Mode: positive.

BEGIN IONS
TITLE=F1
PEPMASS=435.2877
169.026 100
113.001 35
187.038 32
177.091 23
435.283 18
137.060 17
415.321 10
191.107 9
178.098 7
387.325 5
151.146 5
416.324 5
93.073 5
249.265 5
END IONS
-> Likely formula C22H43O6P ([M+H]+, ion C22H44O6P+). This scan alone may not settle the call. Eluted at 579 s.
Ranked candidates for C22H43O6P [M+H]+: CCCCCCCCC=CCCCCCCC=COCC(O)COP(=O)(O)OC (in silico) 0.12 | none of these 0.88
Assigned peaks: 435.283 = precursor | 191.107 = C12H15O2+ | 177.091 = C11H13O2+ | 169.026 = C4H10O5P+ | 137.060 = C8H9O2+ | 113.001 = CH6O4P+

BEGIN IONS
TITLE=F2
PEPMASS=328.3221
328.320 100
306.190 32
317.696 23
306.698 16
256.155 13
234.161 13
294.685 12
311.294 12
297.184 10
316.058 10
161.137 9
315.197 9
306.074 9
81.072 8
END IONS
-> Tentative composition C20H42NO2+. Eluted at 580 s.

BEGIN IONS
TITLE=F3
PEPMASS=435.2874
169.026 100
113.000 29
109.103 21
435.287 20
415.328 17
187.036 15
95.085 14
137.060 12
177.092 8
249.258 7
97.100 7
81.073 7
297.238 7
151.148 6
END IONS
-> Tentative composition C22H44O6P+. Eluted at 581 s.
Ranked candidates: CCCCCCCCCCCCCCCCCC(=O)OCC(O)COP(=O)(O)OC as [M+H-H2O]+ 0.14 | (4-octadecanoyloxy-3-oxobutyl)phosphonic acid, CCCCCCCCCCCCCCCCCC(=O)OCC(=O)CCP(=O)(O)O as [M+H]+ 0.10 | none of these 0.76
Assigned peaks: 435.287 = precursor | 249.258 = C18H33+ loss of C4H11O6P | 187.036 = C4H12O6P+ | 177.092 = C11H13O2+ | 169.026 = C4H10O5P+ | 151.148 = C11H19+ | 137.060 = C8H9O2+ | 113.000 = CH6O4P+ | 97.100 = C7H13+ | 95.085 = C7H11+

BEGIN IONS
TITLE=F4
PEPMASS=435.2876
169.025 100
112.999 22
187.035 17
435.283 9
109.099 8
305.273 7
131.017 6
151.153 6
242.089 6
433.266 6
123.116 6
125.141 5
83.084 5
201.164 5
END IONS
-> Composition C22H44O6P+; not identified further. This scan alone may not settle the call. Eluted at 582 s.

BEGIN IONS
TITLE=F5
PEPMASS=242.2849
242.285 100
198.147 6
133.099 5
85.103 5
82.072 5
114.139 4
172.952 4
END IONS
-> Composition C16H36N+; not identified further. Eluted at 583 s.

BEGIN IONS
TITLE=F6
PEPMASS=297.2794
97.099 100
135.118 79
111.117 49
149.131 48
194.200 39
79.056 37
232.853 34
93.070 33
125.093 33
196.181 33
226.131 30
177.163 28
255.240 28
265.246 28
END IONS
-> Tentative composition C19H37O2+. Eluted at 583 s.

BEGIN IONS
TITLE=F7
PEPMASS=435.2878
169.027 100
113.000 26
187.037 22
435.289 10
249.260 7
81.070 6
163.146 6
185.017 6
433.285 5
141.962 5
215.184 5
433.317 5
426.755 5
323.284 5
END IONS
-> Tentative composition C22H44O6P+. Another ion of the same compound would help confirm this. Eluted at 583 s.
Assigned peaks: 435.289 = precursor | 187.037 = C4H12O6P+ | 169.027 = C4H10O5P+ | 113.000 = CH6O4P+ | 81.070 = C6H9+

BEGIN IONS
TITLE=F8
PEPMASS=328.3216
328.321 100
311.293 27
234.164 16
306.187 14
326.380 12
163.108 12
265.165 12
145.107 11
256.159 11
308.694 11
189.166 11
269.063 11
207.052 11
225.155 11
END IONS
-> Composition C20H42NO2+; not identified further. Some main peaks are unassigned, so the spectrum may be mixed. Eluted at 584 s.

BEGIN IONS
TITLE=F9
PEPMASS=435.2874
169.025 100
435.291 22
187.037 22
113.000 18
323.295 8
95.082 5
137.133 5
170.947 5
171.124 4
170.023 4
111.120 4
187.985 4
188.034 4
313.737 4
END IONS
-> Tentative composition C22H44O6P+. Another ion of the same compound would help confirm this. Eluted at 585 s.
Assigned peaks: 435.291 = precursor | 323.295 = C21H39O2+ loss of CH5O4P | 187.037 = C4H12O6P+ | 169.025 = C4H10O5P+ | 137.133 = C10H17+ | 113.000 = CH6O4P+

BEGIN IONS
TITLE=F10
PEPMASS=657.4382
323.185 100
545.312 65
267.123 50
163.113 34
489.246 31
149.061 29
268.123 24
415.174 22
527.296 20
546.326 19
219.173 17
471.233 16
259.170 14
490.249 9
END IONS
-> Tentatively CC(C)(C)c1cc(CCC(=O)OCC(CO)(CO)COC(=O)CCc2cc(C(C)(C)C)c(O)c(C(C)(C)C)c2)cc(C(C)(C)C)c1O or a related isomer (C39H60O8, [M+H]+). Likely class: Benzene and substituted derivatives. Eluted at 585 s.
Ranked candidates for C39H60O8 [M+H]+: CC(C)(C)c1cc(CCC(=O)OCC(CO)(CO)COC(=O)CCc2cc(C(C)(C)C)c(O)c(C(C)(C)C)c2)cc(C(C)(C)C)c1O 0.34 | CC(C)(C)c1cc(CCC(=O)OCC(C)(COC(=O)CCc2cc(C(C)(C)C)c(O)c(C(C)(C)C)c2)C(O)O)cc(C(C)(C)C)c1O 0.04 | none of these 0.62
Assigned peaks: 545.312 = C31H45O8+ loss of C8H16 | 489.246 = C27H37O8+ loss of C12H24 | 415.174 = C23H27O7+ | 323.185 = C18H27O5+ | 268.123 = C21H16+• | 267.123 = C14H19O5+ | 259.170 = C17H23O2+ | 163.113 = C11H15O+ | 149.061 = C9H9O2+

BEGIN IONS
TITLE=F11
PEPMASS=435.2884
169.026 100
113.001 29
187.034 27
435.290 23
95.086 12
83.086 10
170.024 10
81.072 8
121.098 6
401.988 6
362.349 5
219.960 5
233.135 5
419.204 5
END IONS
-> Tentative composition C22H44O6P+. Another ion of the same compound would help confirm this. Eluted at 586 s.
Assigned peaks: 435.290 = precursor | 169.026 = C4H10O5P+ | 113.001 = CH6O4P+ | 95.086 = C7H11+ | 83.086 = C6H11+

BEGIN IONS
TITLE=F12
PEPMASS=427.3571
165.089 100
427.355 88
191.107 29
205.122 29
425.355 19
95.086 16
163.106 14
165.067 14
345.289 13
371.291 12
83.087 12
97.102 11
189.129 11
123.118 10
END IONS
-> Likely formula C29H46O2 ([M+H]+, ion C29H47O2+). Eluted at 586 s.

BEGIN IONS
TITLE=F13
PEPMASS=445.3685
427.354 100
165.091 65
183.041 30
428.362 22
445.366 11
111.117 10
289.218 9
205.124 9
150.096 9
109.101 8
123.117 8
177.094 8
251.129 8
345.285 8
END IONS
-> Composition C29H49O3+; not identified further. Eluted at 587 s.

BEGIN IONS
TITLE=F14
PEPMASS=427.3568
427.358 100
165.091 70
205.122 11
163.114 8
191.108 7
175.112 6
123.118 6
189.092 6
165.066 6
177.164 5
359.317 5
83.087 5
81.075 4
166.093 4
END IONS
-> Likely formula C29H46O2 ([M+H]+, ion C29H47O2+). Likely class: Prenol lipids. Eluted at 588 s.
Ranked candidates for C29H46O2 [M+H]+: CC(C)=CCCC(C)=CCCC(C)CCCC1(C)CCc2c(C)c(O)c(C)c(C)c2O1 0.29 | Cc1c(C)c2c(c(C)c1O)CCC(C)(CCCC(C)CC=CC(C)C=CCC(C)C)O2 0.15 | C=CC(C(C)CCC=C(C)CCCC(C)C)C1(C)CCc2c(C)c(O)c(C)c(C)c2O1 0.12 | none of these 0.44
Assigned peaks: 427.358 = precursor | 205.122 = C13H17O2+ | 191.108 = C12H15O2+ | 189.092 = C12H13O2+ | 177.164 = C13H21+ | 175.112 = C12H15O+ | 165.091 = C10H13O2+ | 123.118 = C9H15+ | 83.087 = C6H11+

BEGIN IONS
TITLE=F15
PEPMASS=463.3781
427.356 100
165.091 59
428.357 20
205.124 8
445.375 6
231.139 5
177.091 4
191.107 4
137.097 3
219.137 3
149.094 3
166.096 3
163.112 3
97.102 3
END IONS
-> Tentatively Cc1c(C)c2c(c(C)c1O)CCC(C)(CCCC(C)CCCC(C)(O)CCCC(C)(C)O)O2 or a related isomer (C29H50O4, [M+H]+). Likely class: Prenol lipids. Eluted at 589 s.
Ranked candidates for C29H50O4 [M+H]+: Cc1c(C)c2c(c(C)c1O)CCC(C)(CCCC(C)CCCC(C)(O)CCCC(C)(C)O)O2 0.37 | CC1=C(C)C(=O)C(CCC(C)(O)CCCC(C)CCCC(C)CCCC(C)(C)O)=C(C)C1=O 0.10 | Cc1c(C)c2c(c(C)c1O)CCC(C)(CCCC(C)CC(O)CC(C)CCCC(C)(C)O)O2 0.09 | Cc1c(C)c2c(c(C)c1O)CC(O)C(C)(CCCC(C)CCCC(C)CCCC(C)CO)O2 (in silico) 0.04 | none of these 0.40
Assigned peaks: 427.356 = C29H47O2+ loss of 2 H2O | 231.139 = C15H19O2+ | 205.124 = C13H17O2+ | 165.091 = C10H13O2+

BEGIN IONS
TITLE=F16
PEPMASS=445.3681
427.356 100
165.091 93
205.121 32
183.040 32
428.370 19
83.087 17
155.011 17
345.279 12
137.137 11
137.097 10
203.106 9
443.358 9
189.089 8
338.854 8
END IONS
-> Likely formula C29H48O3 ([M+H]+, ion C29H49O3+). Likely class: Prenol lipids. Eluted at 589 s.
Assigned peaks: 427.356 = C29H47O2+ loss of H2O | 345.279 = C23H37O2+ loss of C6H12O | 203.106 = C13H15O2+ | 165.091 = C10H13O2+ | 137.097 = C9H13O+

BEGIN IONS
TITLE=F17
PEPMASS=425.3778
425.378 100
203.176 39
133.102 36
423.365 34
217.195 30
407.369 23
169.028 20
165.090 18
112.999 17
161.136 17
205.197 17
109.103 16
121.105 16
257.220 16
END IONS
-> Tentative composition C30H49O+. Some main peaks are unassigned, so the spectrum may be mixed. Eluted at 593 s.

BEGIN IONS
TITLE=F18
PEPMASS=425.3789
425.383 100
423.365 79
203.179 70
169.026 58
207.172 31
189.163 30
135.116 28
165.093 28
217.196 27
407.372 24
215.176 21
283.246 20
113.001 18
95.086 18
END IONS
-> Small ions: 165.093 C10H13O2+, 95.086 C7H11+. No confident formula. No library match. Eluted at 594 s.

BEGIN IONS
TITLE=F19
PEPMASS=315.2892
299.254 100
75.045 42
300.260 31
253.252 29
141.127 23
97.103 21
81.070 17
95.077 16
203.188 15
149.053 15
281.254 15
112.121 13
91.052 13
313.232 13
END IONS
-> Tentative composition C19H39O3+. Some main peaks are unassigned, so the spectrum may be mixed. Eluted at 595 s.

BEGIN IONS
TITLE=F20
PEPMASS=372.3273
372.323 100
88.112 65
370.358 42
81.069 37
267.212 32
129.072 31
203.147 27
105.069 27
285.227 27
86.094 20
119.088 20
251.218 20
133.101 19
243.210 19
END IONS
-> Small ions: 133.101 C10H13+, 88.112 C5H14N+. No confident formula. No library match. Eluted at 596 s.

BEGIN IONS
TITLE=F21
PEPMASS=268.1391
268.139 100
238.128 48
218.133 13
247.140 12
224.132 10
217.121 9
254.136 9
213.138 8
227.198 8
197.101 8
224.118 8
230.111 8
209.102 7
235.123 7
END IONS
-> Neutral losses: CH2O to 238.128. No confident formula. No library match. Eluted at 596 s.

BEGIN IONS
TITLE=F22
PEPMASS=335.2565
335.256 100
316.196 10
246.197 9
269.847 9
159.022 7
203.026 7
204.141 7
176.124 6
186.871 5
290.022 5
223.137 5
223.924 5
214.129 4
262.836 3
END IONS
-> Tentative composition C19H36NaO3+. Another ion of the same compound would help confirm this. Eluted at 597 s.

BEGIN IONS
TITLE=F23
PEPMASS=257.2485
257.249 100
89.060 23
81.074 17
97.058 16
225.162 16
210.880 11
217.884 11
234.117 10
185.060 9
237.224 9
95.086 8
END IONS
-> Tentative composition C16H33O2+. May be an in-source fragment. Eluted at 598 s.

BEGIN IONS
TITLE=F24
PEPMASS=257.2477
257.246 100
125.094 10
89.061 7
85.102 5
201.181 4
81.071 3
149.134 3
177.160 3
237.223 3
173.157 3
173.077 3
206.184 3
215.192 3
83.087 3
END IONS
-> Composition C16H33O2+; not identified further. May be an in-source fragment. Eluted at 599 s.

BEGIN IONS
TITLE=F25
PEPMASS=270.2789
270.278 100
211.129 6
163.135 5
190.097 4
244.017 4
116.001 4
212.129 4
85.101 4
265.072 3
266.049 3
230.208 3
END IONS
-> Tentative composition C17H36NO+. This scan alone may not settle the call. Eluted at 600 s.

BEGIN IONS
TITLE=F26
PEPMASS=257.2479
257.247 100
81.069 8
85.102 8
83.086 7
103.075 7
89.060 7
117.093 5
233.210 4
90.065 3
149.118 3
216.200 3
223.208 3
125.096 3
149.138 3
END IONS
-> Composition C16H33O2+; not identified further. May be an in-source fragment. Eluted at 602 s.

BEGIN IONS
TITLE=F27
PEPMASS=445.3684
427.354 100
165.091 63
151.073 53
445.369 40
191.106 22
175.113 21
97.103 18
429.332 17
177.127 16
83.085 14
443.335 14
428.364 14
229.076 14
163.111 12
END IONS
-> Composition C29H49O3+; not identified further. Eluted at 603 s.

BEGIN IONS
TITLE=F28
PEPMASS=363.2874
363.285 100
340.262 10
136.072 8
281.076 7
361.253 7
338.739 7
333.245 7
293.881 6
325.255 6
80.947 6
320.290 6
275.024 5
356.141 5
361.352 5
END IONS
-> Composition C21H40NaO3+; not identified further. Another ion of the same compound would help confirm this. Eluted at 605 s.

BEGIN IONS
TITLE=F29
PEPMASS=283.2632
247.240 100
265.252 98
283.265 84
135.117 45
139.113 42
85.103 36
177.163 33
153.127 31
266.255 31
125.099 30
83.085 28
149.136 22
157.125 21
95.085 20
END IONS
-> Composition C18H35O2+; not identified further. Eluted at 613 s.

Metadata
Organism or sample type: Mus musculus
Instrument: maXis
Study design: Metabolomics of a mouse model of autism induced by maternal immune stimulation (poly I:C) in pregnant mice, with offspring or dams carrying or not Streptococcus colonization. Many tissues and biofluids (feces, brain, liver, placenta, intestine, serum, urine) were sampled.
Treatment: poly I:C, Streptococcus
Material: cecum
Project: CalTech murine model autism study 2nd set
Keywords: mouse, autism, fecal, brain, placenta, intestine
